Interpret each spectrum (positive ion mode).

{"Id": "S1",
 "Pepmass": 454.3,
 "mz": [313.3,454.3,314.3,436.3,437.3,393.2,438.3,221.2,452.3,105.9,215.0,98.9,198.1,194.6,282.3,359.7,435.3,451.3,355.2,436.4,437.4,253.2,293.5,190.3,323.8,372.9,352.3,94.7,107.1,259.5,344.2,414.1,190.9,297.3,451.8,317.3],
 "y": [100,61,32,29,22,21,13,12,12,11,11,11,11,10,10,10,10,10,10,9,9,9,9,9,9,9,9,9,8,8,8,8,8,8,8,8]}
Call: Tentative composition C21H45NO7P+. The call may need more than this one scan. Confidence 0.55. RT 875 s.

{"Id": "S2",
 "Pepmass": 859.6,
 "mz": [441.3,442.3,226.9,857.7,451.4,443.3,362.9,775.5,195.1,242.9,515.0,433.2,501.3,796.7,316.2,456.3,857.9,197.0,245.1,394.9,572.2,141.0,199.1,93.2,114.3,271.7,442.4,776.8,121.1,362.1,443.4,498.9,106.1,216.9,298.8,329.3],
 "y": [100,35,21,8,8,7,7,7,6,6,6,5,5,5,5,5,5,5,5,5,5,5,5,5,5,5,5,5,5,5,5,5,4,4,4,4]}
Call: Composition C52H84NaO8+; not identified further. This scan alone may not settle the call. Confidence 0.94. RT 1181 s.

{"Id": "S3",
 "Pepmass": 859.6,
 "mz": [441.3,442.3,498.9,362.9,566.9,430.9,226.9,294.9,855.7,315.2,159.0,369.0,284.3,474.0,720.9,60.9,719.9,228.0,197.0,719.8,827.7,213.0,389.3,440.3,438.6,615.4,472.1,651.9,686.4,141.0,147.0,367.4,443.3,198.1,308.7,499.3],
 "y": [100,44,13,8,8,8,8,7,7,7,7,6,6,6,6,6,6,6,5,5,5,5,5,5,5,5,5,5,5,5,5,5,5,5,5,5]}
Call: Composition C52H84NaO8+; not identified further. This scan alone may not settle the call. Confidence 0.94. RT 1178 s.

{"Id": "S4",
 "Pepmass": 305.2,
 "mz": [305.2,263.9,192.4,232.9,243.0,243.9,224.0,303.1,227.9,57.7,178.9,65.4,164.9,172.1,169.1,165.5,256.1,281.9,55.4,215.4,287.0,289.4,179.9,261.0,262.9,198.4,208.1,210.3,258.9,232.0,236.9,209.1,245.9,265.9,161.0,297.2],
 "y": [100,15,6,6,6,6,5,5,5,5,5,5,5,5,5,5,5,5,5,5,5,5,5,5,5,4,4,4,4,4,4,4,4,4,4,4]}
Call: Tentative composition C12H26NaO7+. The call may need more than this one scan. RT 508 s.

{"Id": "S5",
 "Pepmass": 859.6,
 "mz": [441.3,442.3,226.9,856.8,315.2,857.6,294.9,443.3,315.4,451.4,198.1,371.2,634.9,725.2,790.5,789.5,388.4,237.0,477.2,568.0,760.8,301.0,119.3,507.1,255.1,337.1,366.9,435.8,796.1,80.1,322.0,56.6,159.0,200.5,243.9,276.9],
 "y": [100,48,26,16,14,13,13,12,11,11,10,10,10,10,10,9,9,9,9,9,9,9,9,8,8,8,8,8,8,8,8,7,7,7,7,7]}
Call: Composition C52H84NaO8+; not identified further. This scan alone may not settle the call. Confidence 0.91. RT 1172 s.

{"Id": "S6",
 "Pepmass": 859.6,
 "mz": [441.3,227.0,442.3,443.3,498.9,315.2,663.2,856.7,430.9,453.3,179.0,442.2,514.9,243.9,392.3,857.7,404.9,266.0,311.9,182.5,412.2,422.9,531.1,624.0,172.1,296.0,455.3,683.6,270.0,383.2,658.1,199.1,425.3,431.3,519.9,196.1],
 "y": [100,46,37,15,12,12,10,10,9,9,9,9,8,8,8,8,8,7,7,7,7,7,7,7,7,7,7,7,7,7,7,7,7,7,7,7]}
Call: Composition C52H84NaO8+; not identified further. This scan alone may not settle the call. Confidence 0.94. RT 1176 s.

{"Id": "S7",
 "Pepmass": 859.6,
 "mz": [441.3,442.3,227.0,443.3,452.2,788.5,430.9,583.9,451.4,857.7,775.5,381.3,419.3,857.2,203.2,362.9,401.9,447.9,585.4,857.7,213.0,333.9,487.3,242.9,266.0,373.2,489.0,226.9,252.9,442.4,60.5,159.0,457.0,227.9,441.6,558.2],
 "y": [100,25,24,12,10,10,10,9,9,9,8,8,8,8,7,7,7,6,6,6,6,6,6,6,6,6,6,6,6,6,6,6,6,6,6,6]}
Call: Composition C52H84NaO8+; not identified further. This scan alone may not settle the call. Confidence 0.94. RT 1183 s.

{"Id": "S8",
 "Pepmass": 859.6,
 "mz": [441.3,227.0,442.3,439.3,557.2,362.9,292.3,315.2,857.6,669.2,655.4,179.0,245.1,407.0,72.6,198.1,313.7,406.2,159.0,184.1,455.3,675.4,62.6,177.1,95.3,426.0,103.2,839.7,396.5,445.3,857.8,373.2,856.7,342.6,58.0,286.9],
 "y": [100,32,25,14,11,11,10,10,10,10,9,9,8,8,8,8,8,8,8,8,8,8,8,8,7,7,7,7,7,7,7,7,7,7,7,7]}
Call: Composition C52H84NaO8+; not identified further. This scan alone may not settle the call. RT 1182 s.

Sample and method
Source: Peltigera hymenina (lichen)
Mass spectrometer: maXis
Extract: 50:50 acetonitrile/water
Material: lichen surface scrape
Method: UHPLC C18, Maxis Q-TOF, positive ESI
Title: Peltigera sp Lichen Average Surface Scrape
Accession: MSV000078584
